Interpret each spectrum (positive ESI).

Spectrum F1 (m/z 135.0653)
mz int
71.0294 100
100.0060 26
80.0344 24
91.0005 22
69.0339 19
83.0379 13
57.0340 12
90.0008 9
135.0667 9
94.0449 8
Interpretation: C5H11O4+; most likely C5H10O4 as [M+H]+. No structure assigned. Some main peaks are unassigned, so the spectrum may be mixed. Retention 6.1 min.

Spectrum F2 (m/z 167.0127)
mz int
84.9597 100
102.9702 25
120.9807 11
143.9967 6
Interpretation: Likely calcium adduct ion: CaC5H7N2O2+. (p = 0.89). Retention 7.0 min.

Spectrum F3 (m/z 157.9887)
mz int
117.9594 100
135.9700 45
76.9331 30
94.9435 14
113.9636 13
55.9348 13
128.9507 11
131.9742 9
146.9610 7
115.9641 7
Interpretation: Reads as inorganic or metal-containing ion. (p = 0.80). Retention 10.0 min.

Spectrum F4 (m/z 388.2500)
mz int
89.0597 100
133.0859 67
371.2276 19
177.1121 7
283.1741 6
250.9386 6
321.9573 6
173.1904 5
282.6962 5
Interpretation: By mass alone: 173.1904 C11H25O+, 133.0859 C6H13O3+, 89.0597 C4H9O2+. Often a marker: 133.0859 (polyethylene glycol unit), 89.0597 (polyethylene glycol unit); isomers are possible. Retention 6.4 min.

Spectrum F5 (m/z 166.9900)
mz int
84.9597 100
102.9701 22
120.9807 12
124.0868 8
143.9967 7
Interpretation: Reads as inorganic or metal-containing ion. (p = 0.80). Retention 10.1 min.

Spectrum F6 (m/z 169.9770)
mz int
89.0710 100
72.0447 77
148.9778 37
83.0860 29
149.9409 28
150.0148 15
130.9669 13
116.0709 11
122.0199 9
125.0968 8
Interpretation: Reads as inorganic or metal-containing ion. A better scan would help confirm this. (p = 0.78). Retention 12.0 min.

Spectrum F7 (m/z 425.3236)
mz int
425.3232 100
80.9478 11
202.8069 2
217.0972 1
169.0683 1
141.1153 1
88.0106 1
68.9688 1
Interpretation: The ion is C23H46NaO5+. Another ion of the same compound would help confirm this. Retention 8.4 min.

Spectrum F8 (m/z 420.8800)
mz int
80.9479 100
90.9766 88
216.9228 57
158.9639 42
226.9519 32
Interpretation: Reads as inorganic or metal-containing ion. (p = 0.80). Retention 9.8 min.

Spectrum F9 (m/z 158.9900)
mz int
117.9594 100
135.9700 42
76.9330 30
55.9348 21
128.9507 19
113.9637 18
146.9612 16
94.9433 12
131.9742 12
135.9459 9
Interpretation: Reads as inorganic or metal-containing ion. (p = 0.80). Retention 6.0 min.

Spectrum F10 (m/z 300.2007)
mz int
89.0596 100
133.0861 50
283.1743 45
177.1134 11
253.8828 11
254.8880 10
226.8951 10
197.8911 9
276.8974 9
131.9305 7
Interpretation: Precursor loses NH3 to 283.1743. [M+NH4]+ of C12H26O7, probably Hexaethylene glycol, OCCOCCOCCOCCOCCOCCO. A better scan would help confirm this. (p = 0.85). Retention 10.1 min.
Ranked candidates for C12H26O7 [M+NH4]+: Hexaethylene glycol, OCCOCCOCCOCCOCCOCCO (85%); none of these (15%)

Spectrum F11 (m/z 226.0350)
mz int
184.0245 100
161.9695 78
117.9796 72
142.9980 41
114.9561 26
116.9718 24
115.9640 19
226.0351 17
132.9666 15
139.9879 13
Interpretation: Reads as inorganic or metal-containing ion. A better scan would help confirm this. (p = 0.78). Retention 9.5 min.

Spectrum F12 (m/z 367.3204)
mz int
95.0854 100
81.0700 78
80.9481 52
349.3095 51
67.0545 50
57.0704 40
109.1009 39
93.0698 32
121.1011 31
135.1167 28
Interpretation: Precursor loses H2O to 349.3095. Tentatively the lipid FA 23:2;O (C23H42O3, [M+H]+). (p = 0.53). Retention 8.4 min.

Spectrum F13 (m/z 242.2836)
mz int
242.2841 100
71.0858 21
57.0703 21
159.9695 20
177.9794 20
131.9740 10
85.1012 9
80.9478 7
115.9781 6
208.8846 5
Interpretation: The ion is C16H36N+. A better scan would help confirm this. Retention 10.0 min.

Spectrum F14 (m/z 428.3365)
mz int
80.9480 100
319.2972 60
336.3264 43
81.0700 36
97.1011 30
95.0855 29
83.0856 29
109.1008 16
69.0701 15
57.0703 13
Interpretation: By mass alone: 109.1008 C8H13+, 97.1011 C7H13+, 95.0855 C7H11+, 83.0856 C6H11+, 81.0700 C6H9+. Retention 9.2 min.

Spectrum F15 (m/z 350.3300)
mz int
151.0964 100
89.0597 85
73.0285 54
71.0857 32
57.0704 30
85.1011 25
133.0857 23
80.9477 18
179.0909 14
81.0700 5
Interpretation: By mass alone: 89.0597 C4H9O2+, 85.1011 C6H13+, 73.0285 C3H5O2+, 71.0857 C5H11+, 57.0704 C4H9+. Often a marker: 89.0597 (polyethylene glycol unit); isomers are possible. Retention 9.3 min.

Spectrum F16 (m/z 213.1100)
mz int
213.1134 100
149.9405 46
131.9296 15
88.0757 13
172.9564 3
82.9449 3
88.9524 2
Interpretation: Reads as inorganic or metal-containing ion. (p = 0.80). Retention 8.5 min.

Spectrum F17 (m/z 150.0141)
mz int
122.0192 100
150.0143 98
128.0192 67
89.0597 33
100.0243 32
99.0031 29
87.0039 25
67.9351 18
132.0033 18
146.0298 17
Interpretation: Precursor loses H2O to 132.0033, CO to 122.0192. Retention 7.6 min.

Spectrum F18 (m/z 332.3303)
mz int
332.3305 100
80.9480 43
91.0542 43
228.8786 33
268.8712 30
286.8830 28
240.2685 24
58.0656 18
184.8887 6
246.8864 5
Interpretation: The ion is C23H42N+. A better scan would help confirm this. Retention 9.9 min.

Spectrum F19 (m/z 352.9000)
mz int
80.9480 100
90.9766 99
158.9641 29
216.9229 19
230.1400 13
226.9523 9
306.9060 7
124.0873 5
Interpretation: Reads as inorganic or metal-containing ion. (p = 0.80). Retention 9.8 min.

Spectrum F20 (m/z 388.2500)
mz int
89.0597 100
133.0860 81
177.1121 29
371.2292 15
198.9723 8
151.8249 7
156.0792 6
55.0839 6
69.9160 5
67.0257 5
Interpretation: By mass alone: 133.0860 C6H13O3+, 89.0597 C4H9O2+. Often a marker: 133.0860 (polyethylene glycol unit), 89.0597 (polyethylene glycol unit); isomers are possible. Retention 11.2 min.

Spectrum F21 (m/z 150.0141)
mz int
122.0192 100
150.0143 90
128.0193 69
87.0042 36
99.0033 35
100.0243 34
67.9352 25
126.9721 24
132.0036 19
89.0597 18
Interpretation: Precursor loses H2O to 132.0036, CO to 122.0192. Retention 10.5 min.

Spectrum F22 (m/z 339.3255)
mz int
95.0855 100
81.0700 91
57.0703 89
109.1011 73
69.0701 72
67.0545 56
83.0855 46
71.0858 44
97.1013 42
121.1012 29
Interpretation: Main product ions: 109.1011 C8H13+, 95.0855 C7H11+, 81.0700 C6H9+, 69.0701 C5H9+, 67.0545 C5H7+, 57.0703 C4H9+. [M+H-H2O]+ of C22H44O3; a weak lead is 8-hydroxydocosanoic acid, CCCCCCCCCCCCCCC(O)CCCCCCC(=O)O or something close to it. (p = 0.51). Retention 8.9 min.

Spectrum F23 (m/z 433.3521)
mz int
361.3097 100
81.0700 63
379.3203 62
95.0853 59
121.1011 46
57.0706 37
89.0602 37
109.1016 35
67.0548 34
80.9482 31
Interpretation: Precursor loses 3 H2O to 379.3203. C24H49O6+; most likely C24H48O6 as [M+H]+. No structure assigned. (p = 0.73). Retention 8.3 min.
Ranked candidates for C24H48O6 [M+H]+: CCCCCCCC(O)C(O)CCC(O)C(O)CCCCCCCCCCC(=O)O (in silico) (6%); Tetrasclerol F, CCCCCCCCCC(O)C(O)CCC(O)C(O)CCCCCCCCC(=O)O (4%); none of these (90%)

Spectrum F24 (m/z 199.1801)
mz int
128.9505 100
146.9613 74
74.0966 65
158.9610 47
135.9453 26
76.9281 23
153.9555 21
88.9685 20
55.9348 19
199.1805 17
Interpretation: Tentative composition C11H23N2O+. Some main peaks are unassigned, so the spectrum may be mixed. Retention 8.2 min.

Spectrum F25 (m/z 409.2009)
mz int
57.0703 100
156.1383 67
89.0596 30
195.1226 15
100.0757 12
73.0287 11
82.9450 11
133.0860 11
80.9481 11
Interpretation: By mass alone: 156.1383 C9H18NO+, 100.0757 C5H10NO+, 89.0596 C4H9O2+, 73.0287 C3H5O2+, 57.0703 C4H9+. Often a marker: 89.0596 (polyethylene glycol unit); isomers are possible. Retention 9.5 min.

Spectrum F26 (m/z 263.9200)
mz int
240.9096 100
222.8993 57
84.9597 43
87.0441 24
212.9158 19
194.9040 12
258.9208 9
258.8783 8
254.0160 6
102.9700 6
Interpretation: Reads as inorganic or metal-containing ion. (p = 0.80). Retention 6.5 min.

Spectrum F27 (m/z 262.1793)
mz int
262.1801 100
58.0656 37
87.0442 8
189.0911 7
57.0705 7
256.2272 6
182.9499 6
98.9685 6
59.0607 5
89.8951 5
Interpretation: Fragments: 87.0442 C4H7O2+, 58.0656 C3H8N+. Tentative composition C16H24NO2+. (p = 0.65). Retention 8.9 min.

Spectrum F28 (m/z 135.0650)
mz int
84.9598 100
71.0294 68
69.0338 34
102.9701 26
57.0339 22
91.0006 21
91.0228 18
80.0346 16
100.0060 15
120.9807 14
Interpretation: The ion is C5H11O4+. Some main peaks are unassigned, so the spectrum may be mixed. Retention 10.3 min.

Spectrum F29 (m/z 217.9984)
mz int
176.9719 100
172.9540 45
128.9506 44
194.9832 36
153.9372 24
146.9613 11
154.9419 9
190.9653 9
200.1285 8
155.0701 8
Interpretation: Reads as inorganic or metal-containing ion. (p = 0.80). Retention 10.6 min.

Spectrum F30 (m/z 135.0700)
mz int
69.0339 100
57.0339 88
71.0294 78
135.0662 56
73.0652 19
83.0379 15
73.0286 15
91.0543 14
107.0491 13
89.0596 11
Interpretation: By mass alone: 73.0652 C4H9O+, 69.0339 C4H5O+. Retention 8.4 min.

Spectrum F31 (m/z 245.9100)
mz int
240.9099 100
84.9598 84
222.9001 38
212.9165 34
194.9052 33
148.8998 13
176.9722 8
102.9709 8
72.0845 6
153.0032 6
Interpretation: Reads as inorganic or metal-containing ion. (p = 0.80). Retention 10.6 min.

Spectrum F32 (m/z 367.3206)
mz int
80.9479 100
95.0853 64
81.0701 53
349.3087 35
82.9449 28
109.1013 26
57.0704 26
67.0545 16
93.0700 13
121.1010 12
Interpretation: Tentative composition C23H43O3+. (p = 0.61). Retention 9.2 min.

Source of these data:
Instrument: Q Exactive
This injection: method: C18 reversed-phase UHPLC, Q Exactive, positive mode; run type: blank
Study: EMP 500 Metabolomics
Tags: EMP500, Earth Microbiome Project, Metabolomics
